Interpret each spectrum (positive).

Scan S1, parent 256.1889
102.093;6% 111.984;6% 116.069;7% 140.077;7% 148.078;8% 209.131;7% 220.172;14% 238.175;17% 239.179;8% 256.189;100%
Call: Ion formula probably C14H26NO3+. A better scan would help confirm this. Eluted at 2.3 min.

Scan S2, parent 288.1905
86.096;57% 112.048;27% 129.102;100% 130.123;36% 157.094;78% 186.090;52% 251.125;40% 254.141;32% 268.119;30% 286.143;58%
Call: Composition C13H26N3O4+; not identified further. A better scan would help confirm this. Eluted at 2.3 min.

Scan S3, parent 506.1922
136.076;17% [C8H10NO+] 187.109;20% [C8H15N2O3+] 192.070;34% 269.123;23% [C13H19NO5+•] 298.107;16% [C17H16NO4+] 315.135;86% 478.202;25% 503.231;18% 504.302;15% 506.191;100% [C27H28N3O7+ (precursor)]
Call: Ion C27H28N3O7+, likely [M+H]+ of C27H27N3O7; structure open. A better scan would help confirm this. Estimated probability 0.85. Eluted at 2.4 min.
Possible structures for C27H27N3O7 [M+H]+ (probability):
  NC1Cc2ccc(O)c(c2)Oc2ccc(cc2)CC(C(=O)O)NC(=O)C(Cc2ccc(O)cc2)NC1=O (in silico) 0.12
  not listed 0.88

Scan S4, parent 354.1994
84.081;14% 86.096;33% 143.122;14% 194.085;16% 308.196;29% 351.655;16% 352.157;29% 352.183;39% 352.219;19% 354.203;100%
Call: By mass alone: 86.096 C5H12N+, 84.081 C5H10N+. Eluted at 2.3 min.

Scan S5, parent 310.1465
84.081;2% [C5H10N+] 86.990;2% [C3H3OS+] 116.070;3% [C5H10NO2+] 120.082;3% 130.087;2% [C6H12NO2+] 146.027;35% [C5H8NO2S+] 221.046;2% 244.116;2% [C15H18NS+] 308.149;2% 310.146;100% [C16H24NO3S+ (precursor)]
Call: Ion formula probably C16H24NO3S+. A better scan would help confirm this. Estimated probability 0.72. Eluted at 2.2 min.

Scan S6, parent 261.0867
84.083;7% 86.096;18% 104.053;8% 115.051;9% 142.067;8% 145.076;16% [C9H9N2+] 170.059;42% [C11H8NO+] 171.063;12% 188.070;100% [C11H10NO2+] 200.107;7%
Call: Ion formula probably C13H13N2O4+. Estimated probability 0.63. Eluted at 2.1 min.
Possible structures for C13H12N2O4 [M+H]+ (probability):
  O=C(O)C1Cc2c([nH]c3ccccc23)C(C(=O)O)N1 0.38
  not listed 0.62

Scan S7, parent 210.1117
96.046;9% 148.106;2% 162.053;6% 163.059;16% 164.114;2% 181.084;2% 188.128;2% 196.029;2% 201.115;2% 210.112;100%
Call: Composition C11H16NO3+; not identified further. A better scan would help confirm this. Eluted at 2.1 min.

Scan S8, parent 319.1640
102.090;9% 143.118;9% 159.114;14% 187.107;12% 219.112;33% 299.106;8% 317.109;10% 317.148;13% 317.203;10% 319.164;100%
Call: Not annotated. Eluted at 2.2 min.

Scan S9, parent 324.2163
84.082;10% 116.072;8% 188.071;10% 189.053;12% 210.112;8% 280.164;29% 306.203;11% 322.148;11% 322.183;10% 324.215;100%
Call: Ion formula probably C18H30NO4+. A better scan would help confirm this. Eluted at 2.2 min.

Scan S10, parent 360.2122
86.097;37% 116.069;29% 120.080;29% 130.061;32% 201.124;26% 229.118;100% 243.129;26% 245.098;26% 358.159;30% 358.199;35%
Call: By mass alone: 120.080 C8H10N+, 86.097 C5H12N+. Eluted at 2.4 min.

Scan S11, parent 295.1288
84.045;24% [C4H6NO+] 84.083;21% 86.097;31% [C5H12N+] 116.071;20% [C5H10NO2+] 120.080;100% [C8H10N+] 136.077;38% 166.086;64% [C9H12NO2+] 260.105;19% 278.106;19% 295.129;56% [C14H19N2O5+ (precursor)]
Call: [M+H]+ of C14H18N2O5; best candidate, uncertain: Glutamylphenylalanine, NC(CCC(=O)NC(Cc1ccccc1)C(=O)O)C(=O)O. Estimated probability 0.61. Eluted at 2.1 min.
Possible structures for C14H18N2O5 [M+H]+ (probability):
  Glutamylphenylalanine, NC(CCC(=O)NC(Cc1ccccc1)C(=O)O)C(=O)O 0.61
  not listed 0.39

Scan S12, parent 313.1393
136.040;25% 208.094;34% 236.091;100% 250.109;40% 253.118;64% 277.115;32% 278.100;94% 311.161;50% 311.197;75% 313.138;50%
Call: Ion formula probably C14H21N2O6+. A better scan would help confirm this. Eluted at 2.4 min.

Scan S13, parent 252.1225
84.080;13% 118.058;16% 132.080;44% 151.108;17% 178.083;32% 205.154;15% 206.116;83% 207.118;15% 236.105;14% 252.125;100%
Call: By mass alone: 132.080 C9H10N+, 84.080 C5H10N+. Eluted at 2.3 min.

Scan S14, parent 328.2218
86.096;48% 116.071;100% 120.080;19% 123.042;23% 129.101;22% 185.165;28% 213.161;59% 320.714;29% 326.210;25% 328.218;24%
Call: Ion formula probably C16H30N3O4+. Eluted at 2.3 min.

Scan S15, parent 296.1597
86.097;19% [C5H12N+] 136.076;56% [C8H10NO+] 149.108;14% [C9H13N2+] 163.044;18% 191.117;100% [C11H15N2O+] 192.122;14% 236.143;13% 254.150;32% [C12H20N3O3+] 278.140;13% 296.163;32% [C14H22N3O4+ (precursor)]
Call: Ion C14H22N3O4+, likely [M+H]+ of C14H21N3O4; structure open. Estimated probability 0.84. Eluted at 2.1 min.

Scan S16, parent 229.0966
115.055;7% 146.060;12% [C9H8NO+] 154.065;11% [C11H8N+] 158.096;27% [C11H12N+] 168.078;10% 183.066;7% [C12H9NO+•] 183.092;68% [C12H11N2+] 188.071;12% [C11H10NO2+] 214.086;12% 229.096;100% [C13H13N2O2+ (precursor)]
Call: Ion C13H13N2O2+, likely [M+H]+ of C13H12N2O2; structure open. Estimated probability 0.84. Eluted at 2.4 min.

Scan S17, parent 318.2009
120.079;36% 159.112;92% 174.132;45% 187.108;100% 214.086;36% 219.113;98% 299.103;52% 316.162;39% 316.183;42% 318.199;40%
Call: Composition C14H28N3O5+; not identified further. A better scan would help confirm this. Eluted at 2.2 min.

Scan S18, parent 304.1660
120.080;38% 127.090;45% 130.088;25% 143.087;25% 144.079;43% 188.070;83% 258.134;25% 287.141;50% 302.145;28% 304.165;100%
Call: Ion formula probably C16H22N3O3+. Eluted at 2.4 min.

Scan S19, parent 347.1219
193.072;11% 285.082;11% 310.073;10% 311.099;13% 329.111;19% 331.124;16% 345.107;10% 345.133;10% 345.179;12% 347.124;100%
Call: Ion formula probably C17H19N2O6+. A better scan would help confirm this. Eluted at 2.3 min.

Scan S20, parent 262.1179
113.075;11% 116.069;11% 120.081;40% [C8H10N+] 132.086;6% 198.153;11% 201.102;6% [C12H13N2O+] 234.123;100% [C12H16N3O2+] 235.128;14% 239.135;9% 254.144;8%
Call: Ion C13H16N3O3+, likely [M+H]+ of C13H15N3O3; structure open. Estimated probability 0.87. Eluted at 2.4 min.
Possible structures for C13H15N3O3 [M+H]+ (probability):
  Imazapyr, CC(C)C1(C)NC(c2ncccc2C(=O)O)=NC1=O 0.25
  not listed 0.75

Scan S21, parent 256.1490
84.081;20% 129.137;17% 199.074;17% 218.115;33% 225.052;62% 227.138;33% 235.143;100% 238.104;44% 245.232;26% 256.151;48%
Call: By mass alone: 84.081 C5H10N+. Eluted at 2.1 min.

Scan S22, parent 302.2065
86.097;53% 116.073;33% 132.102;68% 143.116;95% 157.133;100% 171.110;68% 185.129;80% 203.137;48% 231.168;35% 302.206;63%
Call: Composition C14H28N3O4+; not identified further. Much of the strong signal is not assigned to this ion. Eluted at 2.3 min.

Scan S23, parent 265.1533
86.096;8% [C5H12N+] 102.091;8% [C5H12NO+] 116.069;21% 120.080;23% [C8H10N+] 147.114;9% 166.086;46% [C9H12NO2+] 192.092;6% 256.154;5% 263.142;18% 265.154;100% [C14H21N2O3+ (precursor)]
Call: Ion formula probably C14H21N2O3+. Estimated probability 0.58. Eluted at 2.2 min.
Possible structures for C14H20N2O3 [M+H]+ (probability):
  Valylphenylalanine, CC(C)C(N)C(=O)NC(Cc1ccccc1)C(=O)O 0.14
  Phenamide, CC(C)(N)CC(=O)NC(Cc1ccccc1)C(=O)O 0.04
  not listed 0.82

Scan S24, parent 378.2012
116.071;12% [C5H10NO2+] 171.091;11% [C11H11N2+] 176.070;22% [C10H10NO2+] 188.070;13% [C11H10NO2+] 205.097;14% [C11H13N2O2+] 333.145;58% [C17H21N2O5+] 335.159;19% [C17H23N2O5+] 360.154;28% 376.162;12% 378.201;100% [C19H28N3O5+ (precursor)]
Call: Ion C19H28N3O5+, likely [M+H]+ of C19H27N3O5; structure open. A better scan would help confirm this. Estimated probability 0.91. Eluted at 2.1 min.
Possible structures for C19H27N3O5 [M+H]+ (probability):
  Val-Tyr-Pro, CC(C)C(N)C(=O)NC(Cc1ccc(O)cc1)C(=O)N1CCCC1C(=O)O 0.12
  Tyr-Val-Pro, CC(C)C(NC(=O)C(N)Cc1ccc(O)cc1)C(=O)N1CCCC1C(=O)O 0.04
  not listed 0.84

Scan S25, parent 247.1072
84.081;11% [C5H10N+] 129.068;13% 144.081;9% [C10H10N+] 156.081;54% [C11H10N+] 157.087;9% 174.089;13% 184.077;11% 188.070;16% [C11H10NO2+] 230.080;20% [C13H12NO3+] 247.108;100% [C13H15N2O3+ (precursor)]
Call: [M+H]+ of C13H14N2O3; best candidate, uncertain: O=C(O)C1Cc2c([nH]c3ccccc23)C(CO)N1. Estimated probability 0.63. Eluted at 2.1 min.
Possible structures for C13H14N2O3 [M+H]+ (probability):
  O=C(O)C1Cc2c([nH]c3ccccc23)C(CO)N1 0.63
  N-Acetyltryptophan, CC(=O)NC(Cc1c[nH]c2ccccc12)C(=O)O 0.04
  not listed 0.33

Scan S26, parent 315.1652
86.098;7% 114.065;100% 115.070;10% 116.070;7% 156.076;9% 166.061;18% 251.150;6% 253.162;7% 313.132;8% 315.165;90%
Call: By mass alone: 156.076 C6H10N3O2+, 116.070 C5H10NO2+, 114.065 C4H8N3O+. Tentative formulas, best first: C13H23N4O5+ (score 0.19, explains 62%). Eluted at 2.4 min.

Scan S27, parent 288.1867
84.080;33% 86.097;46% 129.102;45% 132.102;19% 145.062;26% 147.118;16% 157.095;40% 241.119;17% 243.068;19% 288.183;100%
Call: By mass alone: 86.097 C5H12N+, 84.080 C5H10N+. Eluted at 2.2 min.

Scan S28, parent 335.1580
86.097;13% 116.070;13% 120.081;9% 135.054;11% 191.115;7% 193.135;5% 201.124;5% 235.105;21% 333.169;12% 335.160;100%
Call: By mass alone: 120.081 C8H10N+, 116.070 C5H10NO2+, 86.097 C5H12N+. Eluted at 2.4 min.

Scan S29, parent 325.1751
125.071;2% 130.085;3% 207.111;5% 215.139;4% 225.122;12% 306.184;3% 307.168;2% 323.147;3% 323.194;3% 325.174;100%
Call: Tentative formulas, best first: C16H25N2O5+ (score 0.68, explains 51%). Top candidate: [M+H]+ of C16H24N2O5. If C16H25N2O5+: assigned ions: 225.122 C11H17N2O3+, 215.139 C10H19N2O3+, 207.111 C11H15N2O2+, 130.085 C6H12NO2+, 125.071 C6H9N2O+. Eluted at 2.4 min.

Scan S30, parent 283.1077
86.096;24% 96.044;18% [C5H6NO+] 118.068;21% 146.059;49% [C9H8NO+] 164.073;15% 188.070;100% [C11H10NO2+] 189.072;15% 267.114;18% 281.148;17% 283.111;45%
Call: Ion C16H15N2O3+, likely [M+H]+ of C16H14N2O3; structure open. Estimated probability 0.84. Eluted at 2.4 min.

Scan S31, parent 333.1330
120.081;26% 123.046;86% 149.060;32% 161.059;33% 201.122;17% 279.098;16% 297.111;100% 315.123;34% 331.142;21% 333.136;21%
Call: Neutral losses: H2O to 315.123, 2 H2O to 297.111. By mass alone: 120.081 C8H10N+. Eluted at 2.4 min.

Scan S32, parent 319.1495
150.055;6% [C8H8NO2+] 231.075;13% [C12H11N2O3+] 232.075;3% 259.119;11% [C13H15N4O2+] 277.129;78% [C13H17N4O3+] 278.132;9% 284.119;5% 302.125;24% [C14H16N5O3+] 317.179;4% 319.150;100% [C14H19N6O3+ (precursor)]
Call: Ion formula probably C14H19N6O3+. Estimated probability 0.77. Eluted at 2.1 min.

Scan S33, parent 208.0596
104.070;6% 110.975;6% 144.045;17% 162.055;100% [C9H8NO2+] 163.056;21% 165.140;11% 177.097;6% 190.051;31% [C10H8NO3+] 192.051;7% 208.057;39%
Call: Ion C10H10NO4+, likely [M+H]+ of C10H9NO4; structure open. A better scan would help confirm this. Estimated probability 0.80. Eluted at 2.2 min.
Possible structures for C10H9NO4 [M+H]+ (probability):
  2-(7-hydroxy-2-oxo-1,3-dihydroindol-3-yl)acetic acid, O=C(O)CC1C(=O)Nc2c(O)cccc21 0.11
  2-(6-hydroxy-2-oxo-1,3-dihydroindol-3-yl)acetic acid, O=C(O)CC1C(=O)Nc2cc(O)ccc21 0.04
  not listed 0.85

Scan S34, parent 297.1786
84.081;24% [C5H10N+] 116.068;20% 139.075;16% [C8H11O2+] 180.101;82% [C10H14NO2+] 181.106;31% 197.129;14% [C10H17N2O2+] 236.161;14% 278.149;16% 295.165;16% 297.181;100% [C15H25N2O4+ (precursor)]
Call: Ion formula probably C15H25N2O4+. A better scan would help confirm this. Estimated probability 0.68. Eluted at 2.4 min.

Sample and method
Source: Mus musculus
MS platform: maXis
Preparation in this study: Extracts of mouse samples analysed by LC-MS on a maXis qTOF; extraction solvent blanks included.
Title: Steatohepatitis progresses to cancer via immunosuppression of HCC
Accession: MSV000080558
